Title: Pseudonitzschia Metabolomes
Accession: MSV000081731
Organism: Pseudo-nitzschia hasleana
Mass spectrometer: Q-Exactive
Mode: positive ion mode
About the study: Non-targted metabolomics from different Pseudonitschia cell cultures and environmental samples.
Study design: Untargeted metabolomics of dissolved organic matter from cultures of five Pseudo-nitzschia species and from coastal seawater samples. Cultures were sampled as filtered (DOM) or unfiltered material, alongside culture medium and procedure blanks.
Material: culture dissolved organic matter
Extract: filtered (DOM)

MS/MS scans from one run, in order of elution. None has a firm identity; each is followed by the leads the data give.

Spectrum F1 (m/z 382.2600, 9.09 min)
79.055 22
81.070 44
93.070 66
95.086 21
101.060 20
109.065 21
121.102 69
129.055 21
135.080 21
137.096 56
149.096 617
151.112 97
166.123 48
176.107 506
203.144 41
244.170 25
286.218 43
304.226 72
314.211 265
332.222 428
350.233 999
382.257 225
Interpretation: Precursor loses CH4O to 350.233. Tentative formulas, best first: C21H36NO5+ 0.52. Under C21H36NO5+: fragment formulas: 350.233 C20H32NO4+, 332.222 C20H30NO3+, 314.211 C20H28NO2+, 203.144 C14H19O+, 176.107 C11H14NO+, 166.123 C10H16NO+, 151.112 C10H15O+, 149.096 C10H13O+, 137.096 C9H13O+, 121.102 C9H13+, 93.070 C7H9+, 81.070 C6H9+. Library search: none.

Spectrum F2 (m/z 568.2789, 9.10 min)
79.054 171 C6H7+
81.070 235 C6H9+
85.065 123 C5H9O+
93.070 273 C7H9+
95.086 177 C7H11+
107.086 192 C8H11+
109.101 117 C8H13+
119.086 98 C9H11+
121.101 293 C9H13+
123.117 128 C9H15+
131.086 177 C10H11+
133.101 190 C10H13+
135.117 571 C10H15+
145.101 164 C11H13+
147.117 188 C11H15+
149.133 427 C11H17+
159.117 215 C12H15+
173.133 202 C13H17+
205.195 153 C15H25+
215.180 999 C16H23+
233.190 987 C16H25O+
325.238 164 C19H33O4+
Interpretation: Tentatively the lipid SQMG 16:3 (C25H42O11S, [M+NH4]+). (p = 0.73)

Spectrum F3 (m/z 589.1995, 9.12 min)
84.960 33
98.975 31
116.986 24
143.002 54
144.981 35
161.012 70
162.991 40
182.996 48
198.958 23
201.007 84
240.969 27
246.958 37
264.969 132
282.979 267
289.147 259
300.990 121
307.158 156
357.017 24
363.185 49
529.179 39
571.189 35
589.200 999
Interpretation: Precursor loses H2O to 571.189, C2H4O2 to 529.179. No formula scored well. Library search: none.

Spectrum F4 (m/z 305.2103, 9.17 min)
79.054 307 C6H7+
81.070 256 C6H9+
91.054 472 C7H7+
93.070 332 C7H9+
95.086 195 C7H11+
105.070 625 C8H9+
107.086 207 C8H11+
117.070 104 C9H9+
119.086 210 C9H11+
121.101 265 C9H13+
129.055 185 C6H9O3+
131.086 276 C10H11+
133.101 318 C10H13+
135.117 152 C10H15+
145.101 203 C11H13+
147.117 385 C11H15+
157.101 116 C12H13+
171.117 187 C13H15+
189.164 117 C14H21+
213.164 466 C16H21+
231.175 133 C16H23O+
305.210 999 precursor
Interpretation: Tentatively the lipid MG 16:4 (C19H30O4, [M+H-H2O]+). (p = 0.64)

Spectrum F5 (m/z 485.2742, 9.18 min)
79.054 347 C6H7+
81.070 388 C6H9+
91.054 656 C7H7+
93.070 476 C7H9+
95.086 289 C7H11+
105.070 569 C8H9+
107.086 389 C8H11+
117.070 197 C9H9+
119.086 484 C9H11+
121.101 632 C9H13+
131.086 588 C10H11+
133.101 999 C10H13+
135.117 435 C10H15+
145.101 477 C11H13+
147.117 812 C11H15+
149.096 192 C10H13O+
157.101 300 C12H13+
171.117 499 C13H15+
185.133 169 C14H17+
213.164 828 C16H21+
231.175 521 C16H23O+
323.222 180 C19H31O4+
Interpretation: Tentatively the lipid MGMG 16:4 (C25H40O9, [M+H]+). (p = 0.60)

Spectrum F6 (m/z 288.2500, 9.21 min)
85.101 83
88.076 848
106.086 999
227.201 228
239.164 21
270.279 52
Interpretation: Low-mass fragments fit 88.076 C4H10NO+, 85.101 C6H13+. No formula scored well. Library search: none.

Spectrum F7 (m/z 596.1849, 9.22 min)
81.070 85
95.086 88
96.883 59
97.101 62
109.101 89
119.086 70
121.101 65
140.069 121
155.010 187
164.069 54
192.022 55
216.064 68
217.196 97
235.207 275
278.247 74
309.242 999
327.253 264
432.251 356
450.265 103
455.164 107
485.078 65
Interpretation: Low-mass fragments fit 121.101 C9H13+, 119.086 C9H11+, 109.101 C8H13+, 97.101 C7H13+, 95.086 C7H11+, 81.070 C6H9+. No formula scored well. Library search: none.

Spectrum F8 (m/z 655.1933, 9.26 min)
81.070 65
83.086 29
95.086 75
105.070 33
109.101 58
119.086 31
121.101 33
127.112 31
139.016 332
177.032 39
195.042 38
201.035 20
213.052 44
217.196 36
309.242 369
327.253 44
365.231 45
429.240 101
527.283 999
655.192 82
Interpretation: Low-mass fragments fit 109.101 C8H13+, 95.086 C7H11+, 81.070 C6H9+. No formula scored well. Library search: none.

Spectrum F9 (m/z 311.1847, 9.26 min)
79.054 101 C6H7+
81.070 102 C6H9+
91.054 55 C7H7+
93.070 141 C7H9+
95.086 94 C7H11+
107.086 115 C8H11+
109.101 91 C8H13+
119.086 57 C9H11+
121.101 246 C9H13+
131.086 79 C10H11+
133.101 65 C10H13+
135.117 204 C10H15+
145.101 80 C11H13+
153.055 87 C8H9O3+
159.117 83 C12H15+
191.179 65 C14H23+
201.164 265 C15H21+
209.117 999 C12H17O3+
219.175 214 C15H23O+
237.112 784 C13H17O4+
255.123 151 C13H19O5+
293.174 59 C17H25O4+
Interpretation: C17H27O5+; most likely C17H26O5 as [M+H]+. No structure assigned. A better scan would help confirm this. (p = 0.82)

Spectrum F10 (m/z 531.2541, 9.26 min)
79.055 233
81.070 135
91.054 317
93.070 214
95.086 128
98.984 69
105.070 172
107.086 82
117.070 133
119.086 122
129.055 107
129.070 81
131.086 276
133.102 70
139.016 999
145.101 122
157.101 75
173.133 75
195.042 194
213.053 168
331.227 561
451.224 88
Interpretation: Low-mass fragments fit 173.133 C13H17+, 157.101 C12H13+, 145.101 C11H13+, 133.102 C10H13+, 131.086 C10H11+, 129.070 C10H9+, 129.055 C6H9O3+, 119.086 C9H11+, 117.070 C9H9+, 107.086 C8H11+, 105.070 C8H9+, 95.086 C7H11+, 93.070 C7H9+, 91.054 C7H7+, 81.070 C6H9+, 79.055 C6H7+. Tentative formulas, best first: C26H44O7PS+ 0.10. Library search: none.

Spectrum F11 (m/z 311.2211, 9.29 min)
79.054 387 C6H7+
81.070 343 C6H9+
91.054 518 C7H7+
93.070 502 C7H9+
95.086 383 C7H11+
105.070 169 C8H9+
107.086 423 C8H11+
109.101 365 C8H13+
119.086 255 C9H11+
121.101 954 C9H13+
123.117 175 C9H15+
131.086 285 C10H11+
133.101 261 C10H13+
135.117 636 C10H15+
145.101 286 C11H13+
147.117 184 C11H15+
159.117 280 C12H15+
191.180 271 C14H23+
201.164 999 C15H21+
209.117 553 C12H17O3+
219.175 825 C15H23O+
237.112 499
Interpretation: Tentatively the lipid MG 15:3 (C18H30O4, [M+H]+). (p = 0.78)

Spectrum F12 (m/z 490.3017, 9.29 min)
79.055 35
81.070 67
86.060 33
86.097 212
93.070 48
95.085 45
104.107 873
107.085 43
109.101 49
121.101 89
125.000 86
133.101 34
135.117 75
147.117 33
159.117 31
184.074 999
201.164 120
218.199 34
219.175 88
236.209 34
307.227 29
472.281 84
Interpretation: Low-mass fragments fit 135.117 C10H15+, 121.101 C9H13+, 104.107 C5H14NO+, 86.097 C5H12N+, 81.070 C6H9+. No formula scored well. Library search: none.

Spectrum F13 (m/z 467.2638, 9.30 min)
79.054 442 C6H7+
81.034 162 C5H5O+
81.070 310 C6H9+
85.028 675 C4H5O2+
91.039 468 C3H7O3+
91.054 999 C7H7+
93.070 440 C7H9+
95.085 216 C7H11+
97.028 605 C5H5O2+
105.070 609 C8H9+
107.085 242 C8H11+
117.070 150 C9H9+
119.086 272 C9H11+
121.101 280 C9H13+
127.039 294 C6H7O3+
131.086 308 C10H11+
133.101 513 C10H13+
135.117 140 C10H15+
145.101 200 C11H13+
147.117 203 C11H15+
171.117 197 C13H15+
305.210 410 C19H29O3+
Interpretation: Likely the lipid MGMG 16:4 (C25H40O9, [M+H-H2O]+). (p = 0.78)

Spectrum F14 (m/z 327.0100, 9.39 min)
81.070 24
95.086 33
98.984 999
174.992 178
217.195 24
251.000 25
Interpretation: Best ion formula, uncertain: C9H19Cl3O4P+. (p = 0.80).
Chance of each structure for C9H18Cl3O4P [M+H]+: Tris(2-chloropropyl) phosphate, CC(Cl)COP(=O)(OCC(C)Cl)OCC(C)Cl (38%); Tris(1-chloro-2-propyl)phosphate, CC(CCl)OP(=O)(OC(C)CCl)OC(C)CCl (17%); bis(1-chloropropan-2-yl) 2-chloropropyl phosphate, CC(Cl)COP(=O)(OC(C)CCl)OC(C)CCl (6%); 1-chloropropan-2-yl bis(2-chloropropyl) phosphate, CC(Cl)COP(=O)(OCC(C)Cl)OC(C)CCl (4%); Tris(3-chloropropyl) phosphate, O=P(OCCCCl)(OCCCCl)OCCCCl (4%); something else (31%)

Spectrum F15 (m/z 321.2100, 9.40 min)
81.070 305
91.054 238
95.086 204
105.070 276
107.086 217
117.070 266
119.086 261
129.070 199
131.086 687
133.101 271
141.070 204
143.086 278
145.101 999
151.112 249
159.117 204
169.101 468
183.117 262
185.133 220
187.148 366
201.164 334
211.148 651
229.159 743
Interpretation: Low-mass fragments fit 159.117 C12H15+, 145.101 C11H13+, 143.086 C11H11+, 133.101 C10H13+, 131.086 C10H11+, 129.070 C10H9+, 119.086 C9H11+, 117.070 C9H9+, 107.086 C8H11+, 105.070 C8H9+, 95.086 C7H11+, 91.054 C7H7+, 81.070 C6H9+. No formula scored well. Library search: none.

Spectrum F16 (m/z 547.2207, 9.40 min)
91.054 120 C7H7+
105.070 109 C8H9+
109.028 110 C6H5O2+
117.070 150 C9H9+
119.086 115 C9H11+
129.070 123 C10H9+
131.086 425 C10H11+
133.101 111 C10H13+
143.086 203 C11H11+
145.101 559 C11H13+
155.085 144 C12H11+
157.101 98 C12H13+
159.116 108 C12H15+
169.102 293 C13H13+
183.117 188 C14H15+
185.133 178 C14H17+
187.148 215 C14H19+
201.164 194 C15H21+
211.148 719 C16H19+
229.159 999 C16H21O+
303.195 173
321.206 657 C19H29O4+
Interpretation: Tentatively the lipid SQMG 16:5 (C25H38O11S, [M+H]+). (p = 0.51)

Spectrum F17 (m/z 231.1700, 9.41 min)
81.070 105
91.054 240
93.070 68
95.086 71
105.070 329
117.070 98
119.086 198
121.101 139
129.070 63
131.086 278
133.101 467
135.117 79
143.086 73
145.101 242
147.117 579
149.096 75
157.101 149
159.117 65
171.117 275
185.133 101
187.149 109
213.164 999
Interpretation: Low-mass fragments fit 135.117 C10H15+, 95.086 C7H11+, 81.070 C6H9+. No formula scored well. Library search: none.

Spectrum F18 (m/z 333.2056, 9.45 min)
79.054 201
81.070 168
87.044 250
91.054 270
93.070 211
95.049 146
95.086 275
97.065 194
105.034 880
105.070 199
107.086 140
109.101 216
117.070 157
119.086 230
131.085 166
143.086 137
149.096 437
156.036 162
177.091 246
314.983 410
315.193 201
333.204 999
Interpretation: Low-mass fragments fit 149.096 C10H13O+, 143.086 C11H11+, 131.085 C10H11+, 119.086 C9H11+, 117.070 C9H9+, 109.101 C8H13+, 107.086 C8H11+, 105.070 C8H9+, 97.065 C6H9O+, 95.086 C7H11+, 95.049 C6H7O+, 93.070 C7H9+, 91.054 C7H7+, 87.044 C4H7O2+, 81.070 C6H9+, 79.054 C6H7+. No formula scored well. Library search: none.

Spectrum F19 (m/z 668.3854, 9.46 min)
81.070 279 C6H9+
85.029 200 C4H5O2+
91.039 185 C3H7O3+
95.086 397 C7H11+
97.029 115 C5H5O2+
107.086 86 C8H11+
109.101 210 C8H13+
121.101 203 C9H13+
123.117 169 C9H15+
127.039 119 C6H7O3+
133.101 135 C10H13+
135.117 229 C10H15+
137.133 172 C10H17+
145.050 154 C6H9O4+
147.117 110 C11H15+
151.148 131 C11H19+
161.133 163 C12H17+
163.060 161 C6H11O5+
217.195 956 C16H25+
235.206 999 C16H27O+
309.242 463 C19H33O3+
327.253 96 C19H35O4+
Interpretation: Best ion formula, uncertain: C31H58NO14+.

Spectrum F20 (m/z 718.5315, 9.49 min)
87.044 94 C4H7O2+
87.081 25
89.060 367 C4H9O2+
97.065 57 C6H9O+
99.081 74 C6H11O+
101.060 181 C5H9O2+
101.096 51 C6H13O+
103.075 589 C5H11O2+
115.075 235 C6H11O2+
117.091 999 C6H13O2+
131.070 72 C6H11O3+
133.086 285 C6H13O3+
161.117 296 C8H17O3+
175.133 403 C9H19O3+
177.112 95 C8H17O4+
219.159 163 C11H23O4+
233.176 92 C12H25O4+
277.201 49 C14H29O5+
447.347 154
448.350 52
503.308 78 C22H47O12+
Interpretation: C35H76NO13+; most likely C35H72O13 as [M+NH4]+. No structure assigned. (p = 0.90).
Chance of each structure for C35H72O13 [M+NH4]+: CC(O)COC(C)COC(C)COC(C)COC(C)COC(C)COC(C)COC(C)COC(C)COC(C)COC(C)COCCO (in silico) (13%); CC(CO)OCC(C)OCC(C)OCC(C)OCC(C)OCC(C)OCC(C)OCC(C)OCC(C)OCC(C)OCC(C)OCCO (in silico) (5%); something else (82%)

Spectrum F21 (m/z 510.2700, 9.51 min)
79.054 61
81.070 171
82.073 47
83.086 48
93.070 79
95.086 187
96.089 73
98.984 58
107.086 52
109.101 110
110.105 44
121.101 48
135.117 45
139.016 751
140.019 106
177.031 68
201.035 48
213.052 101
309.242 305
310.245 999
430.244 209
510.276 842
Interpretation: Low-mass fragments fit 109.101 C8H13+, 107.086 C8H11+, 95.086 C7H11+, 93.070 C7H9+, 81.070 C6H9+, 79.054 C6H7+. No formula scored well. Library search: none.

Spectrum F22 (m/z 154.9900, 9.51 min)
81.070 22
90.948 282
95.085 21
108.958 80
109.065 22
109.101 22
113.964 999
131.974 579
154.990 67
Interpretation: Reads as iron adduct ion (FeC4H7N2O+). (p = 0.92)
